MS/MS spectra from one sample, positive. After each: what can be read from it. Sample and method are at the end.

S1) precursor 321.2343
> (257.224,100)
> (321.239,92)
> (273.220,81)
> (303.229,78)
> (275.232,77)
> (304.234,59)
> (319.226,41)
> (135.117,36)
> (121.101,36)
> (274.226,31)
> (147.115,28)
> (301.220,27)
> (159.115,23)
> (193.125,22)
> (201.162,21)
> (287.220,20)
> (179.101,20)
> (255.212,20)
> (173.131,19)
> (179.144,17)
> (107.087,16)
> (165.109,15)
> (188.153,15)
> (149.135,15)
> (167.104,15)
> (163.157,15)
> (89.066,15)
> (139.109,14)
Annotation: Best ion formula, uncertain: C20H31O3+. What was isolated is the M+2 isotope of that ion. It comes off at 371 s.

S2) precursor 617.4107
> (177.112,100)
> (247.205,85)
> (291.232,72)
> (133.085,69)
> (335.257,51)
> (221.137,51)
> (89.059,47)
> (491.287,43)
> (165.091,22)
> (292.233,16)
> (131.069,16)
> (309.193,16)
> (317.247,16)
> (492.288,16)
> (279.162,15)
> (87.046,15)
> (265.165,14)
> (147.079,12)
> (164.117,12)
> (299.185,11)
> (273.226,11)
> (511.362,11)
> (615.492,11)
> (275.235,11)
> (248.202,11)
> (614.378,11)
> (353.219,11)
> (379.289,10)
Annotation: Low-mass fragments fit 89.059 C4H9O2+. Often a marker: 89.059 (polyethylene glycol unit); isomers are possible. No confident formula. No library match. It comes off at 389 s.

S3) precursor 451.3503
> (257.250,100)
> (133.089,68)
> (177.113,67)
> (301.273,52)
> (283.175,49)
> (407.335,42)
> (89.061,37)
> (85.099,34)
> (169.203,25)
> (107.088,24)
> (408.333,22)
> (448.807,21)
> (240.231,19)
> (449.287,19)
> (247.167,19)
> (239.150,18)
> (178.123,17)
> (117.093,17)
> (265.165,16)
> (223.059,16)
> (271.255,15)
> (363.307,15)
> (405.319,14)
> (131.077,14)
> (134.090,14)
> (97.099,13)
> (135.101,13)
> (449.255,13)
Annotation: Low-mass fragments fit 135.101 C6H15O3+, 89.061 C4H9O2+, 85.099 C6H13+. Often a marker: 89.061 (polyethylene glycol unit); isomers are possible. No confident formula. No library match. It comes off at 401 s.

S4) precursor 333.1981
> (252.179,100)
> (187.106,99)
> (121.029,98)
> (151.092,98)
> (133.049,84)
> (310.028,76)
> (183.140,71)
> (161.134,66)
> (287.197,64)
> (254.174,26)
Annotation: Best ion formula, uncertain: C20H27O4+. What was isolated is the M+2 isotope of that ion. It comes off at 373 s.

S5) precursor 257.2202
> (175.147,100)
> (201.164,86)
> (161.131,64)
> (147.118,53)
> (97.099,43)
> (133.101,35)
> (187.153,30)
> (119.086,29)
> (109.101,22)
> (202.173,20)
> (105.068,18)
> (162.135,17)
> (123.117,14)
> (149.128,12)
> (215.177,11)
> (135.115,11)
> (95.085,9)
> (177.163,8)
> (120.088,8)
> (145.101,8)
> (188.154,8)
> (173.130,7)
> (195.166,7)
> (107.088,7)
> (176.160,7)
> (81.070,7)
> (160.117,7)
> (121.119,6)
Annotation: Low-mass fragments fit 123.117 C9H15+, 81.070 C6H9+. No confident formula. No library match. It comes off at 420 s.

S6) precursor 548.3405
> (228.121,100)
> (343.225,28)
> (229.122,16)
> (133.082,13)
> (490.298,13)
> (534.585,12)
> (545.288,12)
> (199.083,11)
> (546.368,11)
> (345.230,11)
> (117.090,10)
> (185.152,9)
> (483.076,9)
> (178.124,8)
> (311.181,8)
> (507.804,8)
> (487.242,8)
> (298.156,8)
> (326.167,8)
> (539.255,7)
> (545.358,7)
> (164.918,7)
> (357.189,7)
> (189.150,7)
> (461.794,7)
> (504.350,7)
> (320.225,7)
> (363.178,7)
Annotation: Best ion formula, uncertain: C24H54NO10S+. A better scan would help confirm this. It comes off at 376 s.

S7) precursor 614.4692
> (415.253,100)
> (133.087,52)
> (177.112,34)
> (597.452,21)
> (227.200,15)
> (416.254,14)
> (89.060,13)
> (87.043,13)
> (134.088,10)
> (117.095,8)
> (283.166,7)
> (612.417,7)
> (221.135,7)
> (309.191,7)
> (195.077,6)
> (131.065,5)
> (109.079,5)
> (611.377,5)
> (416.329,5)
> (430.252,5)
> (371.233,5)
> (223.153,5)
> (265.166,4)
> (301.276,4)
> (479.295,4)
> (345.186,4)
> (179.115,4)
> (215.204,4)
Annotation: Low-mass fragments fit 89.060 C4H9O2+, 87.043 C4H7O2+. No confident formula. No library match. It comes off at 413 s.

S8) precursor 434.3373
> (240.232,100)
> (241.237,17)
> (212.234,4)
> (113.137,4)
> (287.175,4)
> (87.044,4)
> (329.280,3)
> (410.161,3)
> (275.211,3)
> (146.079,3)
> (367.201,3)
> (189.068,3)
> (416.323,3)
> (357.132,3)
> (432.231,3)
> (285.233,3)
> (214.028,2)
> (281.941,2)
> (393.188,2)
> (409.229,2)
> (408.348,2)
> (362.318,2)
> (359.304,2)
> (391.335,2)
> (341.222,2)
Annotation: Tentative formulas, best first: C25H44N3O3+ 0.83. Top candidate: [M+H]+ of C25H43N3O3. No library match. It comes off at 363 s.

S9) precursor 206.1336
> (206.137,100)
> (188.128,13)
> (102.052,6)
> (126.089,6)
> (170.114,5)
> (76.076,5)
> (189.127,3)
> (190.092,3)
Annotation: Mass differences fit 2 H2O to 170.114. Low-mass fragments fit 76.076 C3H10NO+. No confident formula. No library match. It comes off at 375 s.

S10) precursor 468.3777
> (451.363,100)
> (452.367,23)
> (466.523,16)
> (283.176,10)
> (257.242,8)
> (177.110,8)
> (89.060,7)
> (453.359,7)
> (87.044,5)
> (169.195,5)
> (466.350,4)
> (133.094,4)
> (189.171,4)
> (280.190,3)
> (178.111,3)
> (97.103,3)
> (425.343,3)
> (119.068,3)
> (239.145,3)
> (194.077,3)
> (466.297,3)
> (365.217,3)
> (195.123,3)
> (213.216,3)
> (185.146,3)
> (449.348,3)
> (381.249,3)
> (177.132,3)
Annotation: Low-mass fragments fit 169.195 C12H25+, 89.060 C4H9O2+, 87.044 C4H7O2+. No confident formula. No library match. It comes off at 401 s.

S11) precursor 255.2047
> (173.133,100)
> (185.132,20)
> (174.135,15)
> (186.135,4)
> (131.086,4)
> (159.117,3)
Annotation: Tentative formulas, best first: C14H27N2O2+ 0.55. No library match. It comes off at 391 s.

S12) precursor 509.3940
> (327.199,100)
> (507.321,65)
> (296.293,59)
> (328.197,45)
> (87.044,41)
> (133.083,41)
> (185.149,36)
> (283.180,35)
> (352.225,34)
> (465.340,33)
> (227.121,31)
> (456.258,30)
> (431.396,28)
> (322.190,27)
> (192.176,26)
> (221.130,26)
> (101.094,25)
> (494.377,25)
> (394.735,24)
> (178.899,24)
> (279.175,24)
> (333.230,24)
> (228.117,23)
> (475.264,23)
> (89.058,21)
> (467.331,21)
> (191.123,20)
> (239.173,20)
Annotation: Best ion formula, uncertain: C34H53O3+. A better scan would help confirm this. Some main peaks are unassigned, so the spectrum may be mixed. It comes off at 418 s.

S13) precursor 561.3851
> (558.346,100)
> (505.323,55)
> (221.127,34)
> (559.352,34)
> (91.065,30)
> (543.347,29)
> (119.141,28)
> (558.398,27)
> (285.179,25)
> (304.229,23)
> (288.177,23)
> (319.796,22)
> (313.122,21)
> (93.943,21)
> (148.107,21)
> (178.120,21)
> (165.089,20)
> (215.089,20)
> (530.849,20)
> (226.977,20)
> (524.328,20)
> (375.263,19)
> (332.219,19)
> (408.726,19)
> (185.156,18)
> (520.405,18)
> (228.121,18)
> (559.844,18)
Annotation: Mass differences fit C4H8 to 505.323. Low-mass fragments fit 148.107 C5H14N3O2+. No confident formula. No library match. It comes off at 396 s.

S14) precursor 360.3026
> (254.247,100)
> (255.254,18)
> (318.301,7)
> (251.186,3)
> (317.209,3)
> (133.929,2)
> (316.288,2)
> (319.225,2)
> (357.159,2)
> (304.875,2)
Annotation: Tentative formulas, best first: C22H38N3O+ 0.13. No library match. It comes off at 365 s.

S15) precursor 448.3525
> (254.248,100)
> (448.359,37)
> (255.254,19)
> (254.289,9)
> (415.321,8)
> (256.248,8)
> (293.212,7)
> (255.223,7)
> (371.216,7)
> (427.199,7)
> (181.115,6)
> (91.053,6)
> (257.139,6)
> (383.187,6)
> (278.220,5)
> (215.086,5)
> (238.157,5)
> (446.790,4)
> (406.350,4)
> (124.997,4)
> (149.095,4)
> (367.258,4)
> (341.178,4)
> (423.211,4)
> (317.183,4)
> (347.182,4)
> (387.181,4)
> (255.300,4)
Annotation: Tentative formulas, best first: C26H46N3O3+ 0.17. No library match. It comes off at 366 s.

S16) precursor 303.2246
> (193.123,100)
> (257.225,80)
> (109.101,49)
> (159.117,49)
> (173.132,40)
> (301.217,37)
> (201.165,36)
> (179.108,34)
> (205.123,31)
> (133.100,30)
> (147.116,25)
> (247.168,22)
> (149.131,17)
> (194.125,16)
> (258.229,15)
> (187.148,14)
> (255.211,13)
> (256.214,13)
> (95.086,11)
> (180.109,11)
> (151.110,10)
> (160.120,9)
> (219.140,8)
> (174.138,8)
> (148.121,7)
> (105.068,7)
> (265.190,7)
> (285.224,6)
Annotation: Low-mass fragments fit 95.086 C7H11+. No confident formula. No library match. It comes off at 390 s.

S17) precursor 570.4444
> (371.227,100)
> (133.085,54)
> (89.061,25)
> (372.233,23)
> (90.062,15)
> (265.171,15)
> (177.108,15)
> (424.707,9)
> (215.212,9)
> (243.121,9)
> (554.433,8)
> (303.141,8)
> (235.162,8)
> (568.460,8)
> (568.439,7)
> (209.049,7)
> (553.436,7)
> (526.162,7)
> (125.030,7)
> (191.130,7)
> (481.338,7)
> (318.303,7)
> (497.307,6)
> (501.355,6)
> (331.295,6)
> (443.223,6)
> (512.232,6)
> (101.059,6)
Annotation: Best ion formula, uncertain: C36H60NO4+. A better scan would help confirm this. It comes off at 416 s.

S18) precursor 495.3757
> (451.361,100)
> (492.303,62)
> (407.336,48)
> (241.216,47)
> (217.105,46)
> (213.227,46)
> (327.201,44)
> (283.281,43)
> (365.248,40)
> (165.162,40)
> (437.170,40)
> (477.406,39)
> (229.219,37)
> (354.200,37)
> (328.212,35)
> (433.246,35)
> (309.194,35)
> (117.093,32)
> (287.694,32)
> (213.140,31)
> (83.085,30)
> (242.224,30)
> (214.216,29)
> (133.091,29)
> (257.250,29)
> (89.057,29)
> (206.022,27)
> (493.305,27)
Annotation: Low-mass fragments fit 83.085 C6H11+. No confident formula. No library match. It comes off at 401 s.

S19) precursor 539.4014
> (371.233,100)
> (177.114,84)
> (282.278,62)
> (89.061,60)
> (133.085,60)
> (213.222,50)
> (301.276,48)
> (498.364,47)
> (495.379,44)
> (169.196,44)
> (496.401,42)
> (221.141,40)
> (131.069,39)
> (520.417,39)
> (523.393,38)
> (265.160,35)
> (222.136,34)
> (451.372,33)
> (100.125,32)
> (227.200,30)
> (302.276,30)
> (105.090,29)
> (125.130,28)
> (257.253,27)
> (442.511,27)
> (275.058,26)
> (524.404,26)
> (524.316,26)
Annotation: Low-mass fragments fit 169.196 C12H25+, 105.090 C5H13O2+, 89.061 C4H9O2+. Often a marker: 89.061 (polyethylene glycol unit); isomers are possible. No confident formula. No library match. It comes off at 400 s.

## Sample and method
Species: Homo sapiens
MS platform: maXis
Preparation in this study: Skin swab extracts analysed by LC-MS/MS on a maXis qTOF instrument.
Material: skin swab extract
Title: skin swabs
Tags: skin swabs, lesions
